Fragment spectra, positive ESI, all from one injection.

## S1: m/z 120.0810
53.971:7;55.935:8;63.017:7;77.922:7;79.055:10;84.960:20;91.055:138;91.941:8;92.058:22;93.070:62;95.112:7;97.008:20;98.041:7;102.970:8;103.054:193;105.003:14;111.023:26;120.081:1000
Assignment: Ion formula C8H10N+; adduct and structure open. A better scan would help confirm this. Retention time: 3.9 min.
Peaks:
m/z 79.055 C6H7+ (C2H3N lost)
m/z 91.055 C7H7+ (CH3N lost)
m/z 93.070 C7H9+ (HCN lost)
m/z 103.054 C8H7+ (NH3 lost)
m/z 120.081 C8H10N+ precursor

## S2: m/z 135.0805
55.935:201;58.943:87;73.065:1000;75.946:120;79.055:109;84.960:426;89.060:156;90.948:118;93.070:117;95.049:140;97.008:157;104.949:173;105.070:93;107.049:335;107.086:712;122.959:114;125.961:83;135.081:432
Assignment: Ion formula C9H11O+; adduct and structure open. Retention time: 4.1 min.

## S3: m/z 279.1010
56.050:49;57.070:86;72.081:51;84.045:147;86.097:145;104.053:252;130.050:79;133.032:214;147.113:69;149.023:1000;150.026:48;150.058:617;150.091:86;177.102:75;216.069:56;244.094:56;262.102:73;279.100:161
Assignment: Tentatively gamma-Glutamylmethionine, CSCCC(NC(=O)CCC(N)C(=O)O)C(=O)O (C10H18N2O5S, [M+H]+). Class: Carboxylic acids and derivatives. Retention time: 4.3 min.
Chance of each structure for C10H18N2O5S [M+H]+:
gamma-Glutamylmethionine, CSCCC(NC(=O)CCC(N)C(=O)O)C(=O)O 52%
other 48%
Peaks:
m/z 56.050 C3H6N+
m/z 57.070 C4H9+
m/z 72.081 C4H10N+
m/z 84.045 C4H6NO+
m/z 86.097 C5H12N+
m/z 104.053 C4H10NS+
m/z 130.050 C5H8NO3+
m/z 133.032 C5H9O2S+
m/z 147.113 C6H15N2O2+
m/z 149.023 C8H5O3+
m/z 150.058 C5H12NO2S+
m/z 150.091 C9H12NO+
m/z 177.102 C10H13N2O+
m/z 216.069 C9H14NO3S+ (CH5NO2 lost)
m/z 279.100 C10H19N2O5S+ precursor

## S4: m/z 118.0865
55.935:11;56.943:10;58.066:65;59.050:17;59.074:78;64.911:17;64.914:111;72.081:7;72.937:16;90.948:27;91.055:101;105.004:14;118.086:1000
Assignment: Ion formula C5H12NO2+; adduct and structure open. Retention time: 4.6 min.

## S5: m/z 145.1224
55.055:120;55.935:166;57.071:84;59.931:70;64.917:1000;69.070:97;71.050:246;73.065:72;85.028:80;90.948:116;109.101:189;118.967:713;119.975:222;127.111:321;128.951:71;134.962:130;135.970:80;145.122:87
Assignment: C8H17O2+; most likely C8H16O2 as [M+H]+. No structure assigned. Much of the strong signal is not assigned to this ion. Retention time: 4.8 min.

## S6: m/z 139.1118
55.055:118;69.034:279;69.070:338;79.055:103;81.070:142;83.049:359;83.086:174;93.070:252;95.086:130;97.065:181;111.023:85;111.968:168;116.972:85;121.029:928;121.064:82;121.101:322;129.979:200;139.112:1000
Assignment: Ion formula C9H15O+; adduct and structure open. Retention time: 5.5 min.
Peaks:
m/z 55.055 C4H7+ (C5H8O lost)
m/z 69.034 C4H5O+ (C5H10 lost)
m/z 69.070 C5H9+ (C4H6O lost)
m/z 79.055 C6H7+ (C3H8O lost)
m/z 81.070 C6H9+ (C3H6O lost)
m/z 83.049 C5H7O+ (C4H8 lost)
m/z 83.086 C6H11+ (C3H4O lost)
m/z 93.070 C7H9+ (C2H6O lost)
m/z 95.086 C7H11+ (C2H4O lost)
m/z 97.065 C6H9O+ (C3H6 lost)
m/z 121.101 C9H13+ (H2O lost)
m/z 139.112 C9H15O+ precursor

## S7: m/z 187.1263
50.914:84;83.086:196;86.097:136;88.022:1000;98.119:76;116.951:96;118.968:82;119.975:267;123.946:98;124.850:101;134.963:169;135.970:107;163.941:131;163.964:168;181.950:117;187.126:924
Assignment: Best ion formula, uncertain: C9H19N2S+. The call may need more than this one scan. Retention time: 5.8 min.
Chance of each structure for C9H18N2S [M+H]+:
3-cyclohexyl-1,1-dimethylthiourea, CN(C)C(=S)NC1CCCCC1 41%
other 59%
Peaks:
m/z 83.086 C6H11+
m/z 86.097 C5H12N+
m/z 88.022 C3H6NS+ (C6H13N lost)
m/z 187.126 C9H19N2S+ precursor

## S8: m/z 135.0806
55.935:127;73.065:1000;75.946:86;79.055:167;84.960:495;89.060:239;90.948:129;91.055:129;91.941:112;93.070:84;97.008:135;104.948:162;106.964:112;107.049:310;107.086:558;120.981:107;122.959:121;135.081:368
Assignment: Ion formula C9H11O+; adduct and structure open. Retention time: 6.1 min.

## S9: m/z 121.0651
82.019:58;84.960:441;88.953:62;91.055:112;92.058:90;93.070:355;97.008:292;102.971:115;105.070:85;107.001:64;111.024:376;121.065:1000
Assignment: Best ion formula, uncertain: C8H9O+. The call may need more than this one scan. Retention time: 6.4 min.

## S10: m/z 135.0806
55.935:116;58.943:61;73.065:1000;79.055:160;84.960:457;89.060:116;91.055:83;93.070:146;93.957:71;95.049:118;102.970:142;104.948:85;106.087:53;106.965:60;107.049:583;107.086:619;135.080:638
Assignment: Ion formula C9H11O+; adduct and structure open. Retention time: 7.0 min.

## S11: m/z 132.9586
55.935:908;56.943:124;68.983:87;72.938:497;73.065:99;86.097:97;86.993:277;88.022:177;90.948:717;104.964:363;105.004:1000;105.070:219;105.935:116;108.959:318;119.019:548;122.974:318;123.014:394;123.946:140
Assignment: Likely inorganic or metal-containing ion. Retention time: 8.6 min.

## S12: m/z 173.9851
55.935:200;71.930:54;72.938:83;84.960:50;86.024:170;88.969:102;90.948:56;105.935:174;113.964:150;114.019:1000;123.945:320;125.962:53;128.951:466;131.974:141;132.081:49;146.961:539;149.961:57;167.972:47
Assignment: Likely inorganic or metal-containing ion. Retention time: 8.6 min.

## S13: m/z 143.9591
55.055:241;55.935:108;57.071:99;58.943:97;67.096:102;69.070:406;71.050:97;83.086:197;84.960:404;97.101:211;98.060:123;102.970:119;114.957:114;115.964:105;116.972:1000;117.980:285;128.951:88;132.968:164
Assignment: Likely inorganic or metal-containing ion. Retention time: 8.6 min.

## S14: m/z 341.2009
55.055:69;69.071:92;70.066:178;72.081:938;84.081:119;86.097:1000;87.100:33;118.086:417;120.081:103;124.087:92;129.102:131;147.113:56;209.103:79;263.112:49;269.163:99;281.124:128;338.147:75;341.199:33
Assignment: Small ions: 147.113 C6H15N2O2+, 124.087 C6H10N3+, 120.081 C8H10N+, 118.086 C5H12NO2+, 86.097 C5H12N+, 84.081 C5H10N+, 72.081 C4H10N+, 70.066 C4H8N+, 69.071 C5H9+, 55.055 C4H7+. Often a marker: 86.097 (leucine or isoleucine immonium), 70.066 (proline immonium); isomers are possible. Ranked ion formulas (unconfirmed): C16H29N4O2S+ (score 0.12, explains 82%). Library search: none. Retention time: 8.8 min.

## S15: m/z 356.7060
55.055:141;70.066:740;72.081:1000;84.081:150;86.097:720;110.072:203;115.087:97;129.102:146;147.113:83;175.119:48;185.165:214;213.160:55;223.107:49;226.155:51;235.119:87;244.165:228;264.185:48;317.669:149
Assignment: Small ions: 147.113 C6H15N2O2+, 129.102 C6H13N2O+, 115.087 C5H11N2O+, 110.072 C5H8N3+, 86.097 C5H12N+, 84.081 C5H10N+, 72.081 C4H10N+, 70.066 C4H8N+, 55.055 C4H7+. Often a marker: 110.072 (histidine immonium), 86.097 (leucine or isoleucine immonium), 70.066 (proline immonium); isomers are possible. No confident formula. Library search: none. Retention time: 8.8 min.

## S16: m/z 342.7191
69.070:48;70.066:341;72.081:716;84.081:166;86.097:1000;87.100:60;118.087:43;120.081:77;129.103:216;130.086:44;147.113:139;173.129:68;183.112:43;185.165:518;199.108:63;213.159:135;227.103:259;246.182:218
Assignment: Small ions: 129.103 C6H13N2O+, 120.081 C8H10N+, 86.097 C5H12N+, 84.081 C5H10N+, 72.081 C4H10N+, 70.066 C4H8N+. Often a marker: 86.097 (leucine or isoleucine immonium), 84.081 (lysine or pipecolate immonium), 70.066 (proline immonium); isomers are possible. No confident formula. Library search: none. Retention time: 8.8 min.

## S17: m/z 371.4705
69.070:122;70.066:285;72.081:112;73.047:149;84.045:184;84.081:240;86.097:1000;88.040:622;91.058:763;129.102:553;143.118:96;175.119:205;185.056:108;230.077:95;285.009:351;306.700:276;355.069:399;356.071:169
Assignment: Small ions: 129.102 C6H13N2O+, 88.040 C3H6NO2+, 86.097 C5H12N+, 84.081 C5H10N+, 84.045 C4H6NO+, 72.081 C4H10N+, 70.066 C4H8N+, 69.070 C5H9+. Often a marker: 86.097 (leucine or isoleucine immonium), 84.081 (lysine or pipecolate immonium), 84.045 (glutamate or glutamine fragment); isomers are possible. No confident formula. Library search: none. Retention time: 9.0 min.

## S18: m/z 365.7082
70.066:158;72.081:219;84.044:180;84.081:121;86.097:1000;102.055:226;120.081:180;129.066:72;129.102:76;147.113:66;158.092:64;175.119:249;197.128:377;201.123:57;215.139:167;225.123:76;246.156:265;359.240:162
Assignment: Small ions: 147.113 C6H15N2O2+, 129.066 C5H9N2O2+, 120.081 C8H10N+, 102.055 C4H8NO2+, 86.097 C5H12N+, 84.081 C5H10N+, 84.044 C4H6NO+, 72.081 C4H10N+, 70.066 C4H8N+. Often a marker: 120.081 (phenylalanine immonium), 86.097 (leucine or isoleucine immonium), 84.044 (glutamate or glutamine fragment); isomers are possible. No confident formula. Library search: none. Retention time: 9.0 min.

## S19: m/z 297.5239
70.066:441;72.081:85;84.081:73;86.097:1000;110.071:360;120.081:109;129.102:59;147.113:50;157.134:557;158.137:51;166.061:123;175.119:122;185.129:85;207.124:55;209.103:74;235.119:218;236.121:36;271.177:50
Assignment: Small ions: 86.097 C5H12N+, 84.081 C5H10N+, 72.081 C4H10N+, 70.066 C4H8N+. Often a marker: 86.097 (leucine or isoleucine immonium), 70.066 (proline immonium); isomers are possible. No confident formula. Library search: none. Retention time: 9.4 min.

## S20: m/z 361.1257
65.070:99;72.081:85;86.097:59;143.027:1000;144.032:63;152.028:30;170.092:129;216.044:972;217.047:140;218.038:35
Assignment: Small ions: 170.092 C7H12N3O2+, 86.097 C5H12N+, 72.081 C4H10N+. No confident formula. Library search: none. Retention time: 9.5 min.

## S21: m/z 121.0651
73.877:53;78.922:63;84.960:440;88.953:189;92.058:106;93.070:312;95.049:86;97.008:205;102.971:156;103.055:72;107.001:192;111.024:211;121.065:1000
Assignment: Best ion formula, uncertain: C8H9O+. The call may need more than this one scan. Retention time: 9.7 min.

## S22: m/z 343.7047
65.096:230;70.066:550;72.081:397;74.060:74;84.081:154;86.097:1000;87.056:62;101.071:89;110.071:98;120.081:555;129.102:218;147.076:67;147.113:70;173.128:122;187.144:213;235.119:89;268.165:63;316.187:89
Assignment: Small ions: 129.102 C6H13N2O+, 120.081 C8H10N+, 110.071 C5H8N3+, 101.071 C4H9N2O+, 87.056 C3H7N2O+, 86.097 C5H12N+, 84.081 C5H10N+, 74.060 C3H8NO+, 72.081 C4H10N+, 70.066 C4H8N+. Often a marker: 120.081 (phenylalanine immonium), 86.097 (leucine or isoleucine immonium), 84.081 (lysine or pipecolate immonium); isomers are possible. No confident formula. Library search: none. Retention time: 9.7 min.

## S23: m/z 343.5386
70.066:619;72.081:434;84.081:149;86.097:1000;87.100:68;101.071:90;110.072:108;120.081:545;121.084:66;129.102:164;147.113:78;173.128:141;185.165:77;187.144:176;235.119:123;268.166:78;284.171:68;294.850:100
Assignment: Small ions: 120.081 C8H10N+, 110.072 C5H8N3+, 101.071 C4H9N2O+, 86.097 C5H12N+, 84.081 C5H10N+, 72.081 C4H10N+, 70.066 C4H8N+. Often a marker: 120.081 (phenylalanine immonium), 86.097 (leucine or isoleucine immonium), 70.066 (proline immonium); isomers are possible. No confident formula. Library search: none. Retention time: 9.8 min.

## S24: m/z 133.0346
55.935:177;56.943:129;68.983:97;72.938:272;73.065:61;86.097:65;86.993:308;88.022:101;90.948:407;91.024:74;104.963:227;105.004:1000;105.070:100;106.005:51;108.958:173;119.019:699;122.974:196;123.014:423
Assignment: Reads as magnesium adduct ion (MgC3H9O4+). Retention time: 9.9 min.

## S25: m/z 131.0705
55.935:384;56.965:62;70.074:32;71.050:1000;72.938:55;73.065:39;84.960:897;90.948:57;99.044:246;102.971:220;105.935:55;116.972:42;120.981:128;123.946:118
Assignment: Best ion formula, uncertain: C6H11O3+. Much of the strong signal is not assigned to this ion. Retention time: 10.1 min.

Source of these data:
Source: Pavona decussata
Mass spectrometer: ThermoTM Q-ExactiveTM mass spectrometer
Study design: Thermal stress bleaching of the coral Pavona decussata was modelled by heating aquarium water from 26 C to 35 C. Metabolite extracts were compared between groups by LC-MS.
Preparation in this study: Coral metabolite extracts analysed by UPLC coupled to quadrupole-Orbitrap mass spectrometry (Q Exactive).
Material: coral
Dataset: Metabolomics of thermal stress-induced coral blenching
